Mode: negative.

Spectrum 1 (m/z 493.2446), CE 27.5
59.014	0.139 [C2H3O2-]
71.014	0.074 [C3H3O2-]
85.029	0.031
89.024	0.105 [C3H5O3-]
101.024	0.033
149.045	0.063 [C5H9O5-]
166.063	0.408 [C9H10O3-•]
167.072	0.071 [C9H11O3-]
181.087	0.319 [C10H13O3-]
241.124	0.156 [C16H17O2-]
287.020	0.053
313.181	1.000 [C20H25O3- (loss of C6H12O6)]
315.015	0.274
330.038	0.283
331.045	0.044
331.083	0.047
331.191	0.148 [C20H27O4- (loss of C6H10O5)]
493.246	0.342 [precursor]
Best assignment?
Likely formula C26H38O9 ([M-H]-, ion C26H37O9-).

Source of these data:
Organism listed for the study: Taxus wallichiana var. chinensis
Acquired on: Q Exactive
Project: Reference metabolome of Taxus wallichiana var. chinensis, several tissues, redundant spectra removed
